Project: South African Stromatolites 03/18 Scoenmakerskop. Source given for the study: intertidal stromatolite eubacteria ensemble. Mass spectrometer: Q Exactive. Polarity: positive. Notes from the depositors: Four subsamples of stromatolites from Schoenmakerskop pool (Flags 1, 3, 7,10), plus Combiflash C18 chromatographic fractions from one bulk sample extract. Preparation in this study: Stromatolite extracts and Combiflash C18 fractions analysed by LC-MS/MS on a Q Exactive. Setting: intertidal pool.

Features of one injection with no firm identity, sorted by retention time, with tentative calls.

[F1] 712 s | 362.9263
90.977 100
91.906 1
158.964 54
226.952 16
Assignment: Likely salt cluster ion: C5H5O10Na6+.

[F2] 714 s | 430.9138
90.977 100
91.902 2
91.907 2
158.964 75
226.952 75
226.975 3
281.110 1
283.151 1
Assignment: Likely salt cluster ion: C6H6O12Na7+.

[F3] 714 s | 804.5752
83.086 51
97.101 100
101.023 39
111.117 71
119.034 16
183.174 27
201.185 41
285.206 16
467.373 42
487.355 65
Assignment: By mass alone: 119.034 C4H7O4+, 111.117 C8H15+, 101.023 C4H5O3+, 97.101 C7H13+, 83.086 C6H11+. No formula scored well. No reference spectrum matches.

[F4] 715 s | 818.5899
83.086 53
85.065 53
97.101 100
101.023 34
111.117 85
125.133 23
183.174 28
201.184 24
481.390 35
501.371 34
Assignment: By mass alone: 125.133 C9H17+, 111.117 C8H15+, 101.023 C4H5O3+, 97.101 C7H13+, 85.065 C5H9O+, 83.086 C6H11+. No formula scored well. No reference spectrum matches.

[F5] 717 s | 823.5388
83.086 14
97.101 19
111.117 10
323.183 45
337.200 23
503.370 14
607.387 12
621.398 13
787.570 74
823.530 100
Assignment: By mass alone: 111.117 C8H15+, 97.101 C7H13+, 83.086 C6H11+. No formula scored well. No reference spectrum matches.

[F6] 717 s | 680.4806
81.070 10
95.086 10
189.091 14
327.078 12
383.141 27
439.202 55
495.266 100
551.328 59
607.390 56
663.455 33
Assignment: [M+NH4]+ of C42H63O4P, probably Tris(2,4-di-tert-butylphenyl)phosphate, CC(C)(C)c1ccc(OP(=O)(Oc2ccc(C(C)(C)C)cc2C(C)(C)C)Oc2ccc(C(C)(C)C)cc2C(C)(C)C)c(C(C)(C)C)c1. Likely class: Organic phosphoric acids and derivatives.
Annotated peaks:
  81.070: C6H9+
  95.086: C7H11+
  327.078: C18H16O4P+
  383.141: C22H24O4P+
  439.202: C26H32O4P+
  495.266: C30H40O4P+
  551.328: C34H48O4P+
  607.390: C38H56O4P+
  663.455: C42H64O4P+
Structure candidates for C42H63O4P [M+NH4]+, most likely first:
  Tris(2,4-di-tert-butylphenyl)phosphate, CC(C)(C)c1ccc(OP(=O)(Oc2ccc(C(C)(C)C)cc2C(C)(C)C)Oc2ccc(C(C)(C)C)cc2C(C)(C)C)c(C(C)(C)C)c1, p=0.82
  something else, p=0.18

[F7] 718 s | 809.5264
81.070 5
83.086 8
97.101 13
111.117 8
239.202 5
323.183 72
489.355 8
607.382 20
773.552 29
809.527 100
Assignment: By mass alone: 111.117 C8H15+, 97.101 C7H13+, 83.086 C6H11+, 81.070 C6H9+. No formula scored well. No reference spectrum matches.

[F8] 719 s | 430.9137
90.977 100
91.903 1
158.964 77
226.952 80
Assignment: Likely salt cluster ion: C6H6O12Na7+.

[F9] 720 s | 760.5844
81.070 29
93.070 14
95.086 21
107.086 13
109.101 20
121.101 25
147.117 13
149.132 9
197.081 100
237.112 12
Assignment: By mass alone: 149.132 C11H17+, 147.117 C11H15+, 109.101 C8H13+, 107.086 C8H11+, 95.086 C7H11+, 93.070 C7H9+, 81.070 C6H9+. No formula scored well. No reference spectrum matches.

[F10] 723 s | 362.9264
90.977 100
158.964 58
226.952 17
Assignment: Likely salt cluster ion: C5H5O10Na6+.

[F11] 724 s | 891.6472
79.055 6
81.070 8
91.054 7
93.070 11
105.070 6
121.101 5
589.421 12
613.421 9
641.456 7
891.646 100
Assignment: Likely formula C57H88O6 ([M+Na]+, ion C57H88NaO6+).
Annotated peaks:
  79.055: C6H7+
  81.070: C6H9+
  91.054: C7H7+
  93.070: C7H9+
  105.070: C8H9+
  589.421: C37H58NaO4+
  613.421: C39H58NaO4+
  891.646: C57H88NaO6+ (precursor)

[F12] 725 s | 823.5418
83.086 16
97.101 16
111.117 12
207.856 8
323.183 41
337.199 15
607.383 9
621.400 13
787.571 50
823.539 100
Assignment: By mass alone: 111.117 C8H15+, 97.101 C7H13+, 83.086 C6H11+. No formula scored well. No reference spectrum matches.

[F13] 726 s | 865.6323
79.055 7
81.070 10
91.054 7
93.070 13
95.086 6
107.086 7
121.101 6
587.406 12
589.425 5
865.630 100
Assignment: Best ion formula, uncertain: C55H86NaO6+.
Annotated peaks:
  79.055: C6H7+
  81.070: C6H9+
  91.054: C7H7+
  93.070: C7H9+
  95.086: C7H11+
  107.086: C8H11+
  587.406: C37H56NaO4+
  865.630: C55H86NaO6+ (precursor)

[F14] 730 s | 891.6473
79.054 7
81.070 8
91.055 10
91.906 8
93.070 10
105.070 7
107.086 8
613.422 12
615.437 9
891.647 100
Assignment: Likely formula C57H88O6 ([M+Na]+, ion C57H88NaO6+). A better scan would help confirm this.
Annotated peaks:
  79.054: C6H7+
  81.070: C6H9+
  91.055: C7H7+
  93.070: C7H9+
  105.070: C8H9+
  107.086: C8H11+
  613.422: C39H58NaO4+
  615.437: C39H60NaO4+
  891.647: C57H88NaO6+ (precursor)

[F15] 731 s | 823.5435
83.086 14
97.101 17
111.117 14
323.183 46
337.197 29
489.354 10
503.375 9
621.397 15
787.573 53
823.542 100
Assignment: By mass alone: 111.117 C8H15+, 97.101 C7H13+, 83.086 C6H11+. No formula scored well. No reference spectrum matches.

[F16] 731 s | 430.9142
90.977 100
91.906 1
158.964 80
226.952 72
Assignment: Likely salt cluster ion: C6H6O12Na7+.

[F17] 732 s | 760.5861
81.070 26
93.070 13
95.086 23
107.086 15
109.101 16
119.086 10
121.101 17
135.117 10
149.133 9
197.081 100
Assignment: By mass alone: 149.133 C11H17+, 135.117 C10H15+, 119.086 C9H11+, 109.101 C8H13+, 107.086 C8H11+, 95.086 C7H11+, 93.070 C7H9+, 81.070 C6H9+. No formula scored well. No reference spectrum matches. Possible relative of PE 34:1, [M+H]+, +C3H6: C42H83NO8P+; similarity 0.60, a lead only.

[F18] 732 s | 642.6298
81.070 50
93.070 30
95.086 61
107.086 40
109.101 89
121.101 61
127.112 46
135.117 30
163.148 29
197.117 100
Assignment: By mass alone: 163.148 C12H19+, 135.117 C10H15+, 127.112 C8H15O+, 109.101 C8H13+, 107.086 C8H11+, 95.086 C7H11+, 93.070 C7H9+, 81.070 C6H9+. No formula scored well. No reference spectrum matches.

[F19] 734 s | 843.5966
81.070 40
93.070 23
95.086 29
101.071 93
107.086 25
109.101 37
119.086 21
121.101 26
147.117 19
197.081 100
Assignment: By mass alone: 147.117 C11H15+, 119.086 C9H11+, 109.101 C8H13+, 107.086 C8H11+, 101.071 C4H9N2O+, 95.086 C7H11+, 93.070 C7H9+, 81.070 C6H9+. No formula scored well. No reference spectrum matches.

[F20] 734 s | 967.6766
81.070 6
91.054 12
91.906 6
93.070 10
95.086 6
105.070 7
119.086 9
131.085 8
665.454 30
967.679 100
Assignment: Best ion formula, uncertain: C63H92NaO6+.
Annotated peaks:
  81.070: C6H9+
  91.054: C7H7+
  93.070: C7H9+
  95.086: C7H11+
  105.070: C8H9+
  119.086: C9H11+
  131.085: C10H11+
  665.454: C43H62NaO4+
  967.679: C63H92NaO6+ (precursor)

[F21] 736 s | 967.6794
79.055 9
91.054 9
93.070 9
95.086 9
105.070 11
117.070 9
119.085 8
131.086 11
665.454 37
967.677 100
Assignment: Best ion formula, uncertain: C63H92NaO6+.
Annotated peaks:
  79.055: C6H7+
  91.054: C7H7+
  93.070: C7H9+
  95.086: C7H11+
  105.070: C8H9+
  117.070: C9H9+
  119.085: C9H11+
  131.086: C10H11+
  665.454: C43H62NaO4+
  967.677: C63H92NaO6+ (precursor)

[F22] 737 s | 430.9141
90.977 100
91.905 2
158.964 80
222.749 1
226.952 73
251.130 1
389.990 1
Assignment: Likely salt cluster ion: C6H6O12Na7+.

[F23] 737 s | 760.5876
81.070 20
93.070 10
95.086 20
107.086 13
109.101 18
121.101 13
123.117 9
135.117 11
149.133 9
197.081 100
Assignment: Best ion formula, uncertain: C49H78NO5+. The call may need more than this one scan.
Annotated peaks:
  81.070: C6H9+
  93.070: C7H9+
  95.086: C7H11+
  107.086: C8H11+
  109.101: C8H13+
  123.117: C9H15+
  135.117: C10H15+
  149.133: C11H17+
  197.081: C10H13O4+

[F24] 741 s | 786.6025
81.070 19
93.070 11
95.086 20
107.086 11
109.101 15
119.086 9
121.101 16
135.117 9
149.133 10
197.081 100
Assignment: By mass alone: 149.133 C11H17+, 135.117 C10H15+, 119.086 C9H11+, 109.101 C8H13+, 107.086 C8H11+, 95.086 C7H11+, 93.070 C7H9+, 81.070 C6H9+. No formula scored well. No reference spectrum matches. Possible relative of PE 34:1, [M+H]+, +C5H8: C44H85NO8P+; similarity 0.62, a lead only.

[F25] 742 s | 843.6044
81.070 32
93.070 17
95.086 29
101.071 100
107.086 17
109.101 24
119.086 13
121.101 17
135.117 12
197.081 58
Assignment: By mass alone: 135.117 C10H15+, 119.086 C9H11+, 109.101 C8H13+, 107.086 C8H11+, 101.071 C4H9N2O+, 95.086 C7H11+, 93.070 C7H9+, 81.070 C6H9+. No formula scored well. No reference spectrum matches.

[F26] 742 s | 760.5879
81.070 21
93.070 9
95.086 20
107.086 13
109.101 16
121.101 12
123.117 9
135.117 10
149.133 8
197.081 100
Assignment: Best ion formula, uncertain: C49H78NO5+. The call may need more than this one scan.
Annotated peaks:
  81.070: C6H9+
  93.070: C7H9+
  95.086: C7H11+
  107.086: C8H11+
  109.101: C8H13+
  123.117: C9H15+
  135.117: C10H15+
  149.133: C11H17+
  197.081: C10H13O4+

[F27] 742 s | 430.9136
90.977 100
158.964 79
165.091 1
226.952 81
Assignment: Likely salt cluster ion: C6H6O12Na7+.

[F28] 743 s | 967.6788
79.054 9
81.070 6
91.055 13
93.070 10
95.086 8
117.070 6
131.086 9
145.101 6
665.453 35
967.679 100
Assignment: Best ion formula, uncertain: C63H92NaO6+.
Annotated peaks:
  79.054: C6H7+
  81.070: C6H9+
  91.055: C7H7+
  93.070: C7H9+
  95.086: C7H11+
  117.070: C9H9+
  131.086: C10H11+
  145.101: C11H13+
  665.453: C43H62NaO4+
  967.679: C63H92NaO6+ (precursor)

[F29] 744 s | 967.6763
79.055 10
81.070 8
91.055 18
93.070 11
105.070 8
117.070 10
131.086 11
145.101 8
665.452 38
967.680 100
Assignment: Best ion formula, uncertain: C63H92NaO6+.
Annotated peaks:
  79.055: C6H7+
  81.070: C6H9+
  91.055: C7H7+
  93.070: C7H9+
  105.070: C8H9+
  117.070: C9H9+
  131.086: C10H11+
  145.101: C11H13+
  665.452: C43H62NaO4+
  967.680: C63H92NaO6+ (precursor)

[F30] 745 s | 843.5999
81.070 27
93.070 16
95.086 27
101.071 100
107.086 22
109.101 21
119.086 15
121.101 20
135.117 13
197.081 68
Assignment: By mass alone: 135.117 C10H15+, 119.086 C9H11+, 109.101 C8H13+, 107.086 C8H11+, 101.071 C4H9N2O+, 95.086 C7H11+, 93.070 C7H9+, 81.070 C6H9+. No formula scored well. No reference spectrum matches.

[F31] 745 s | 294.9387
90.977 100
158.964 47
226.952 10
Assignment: Reads as inorganic or metal-containing ion.

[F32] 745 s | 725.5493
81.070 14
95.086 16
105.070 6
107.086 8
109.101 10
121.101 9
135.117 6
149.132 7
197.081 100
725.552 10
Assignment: Candidate ion formulas, none certain: C42H78O7P+, score 0.63; C49H73O4+, score 0.16. Top candidate: [M+H]+ of C42H77O7P. If C42H78O7P+: peaks explained: 197.081 C10H13O4+, 149.132 C11H17+, 135.117 C10H15+, 109.101 C8H13+, 107.086 C8H11+, 105.070 C8H9+, 95.086 C7H11+, 81.070 C6H9+. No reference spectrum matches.

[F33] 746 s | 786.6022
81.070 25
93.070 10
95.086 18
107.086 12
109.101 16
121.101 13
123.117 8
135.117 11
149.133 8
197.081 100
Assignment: By mass alone: 149.133 C11H17+, 135.117 C10H15+, 123.117 C9H15+, 109.101 C8H13+, 107.086 C8H11+, 95.086 C7H11+, 93.070 C7H9+, 81.070 C6H9+. No formula scored well. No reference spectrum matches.

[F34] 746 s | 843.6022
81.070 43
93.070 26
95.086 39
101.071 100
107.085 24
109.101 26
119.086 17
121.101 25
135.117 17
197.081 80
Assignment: By mass alone: 135.117 C10H15+, 119.086 C9H11+, 109.101 C8H13+, 107.085 C8H11+, 101.071 C4H9N2O+, 95.086 C7H11+, 93.070 C7H9+, 81.070 C6H9+. No formula scored well. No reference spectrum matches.
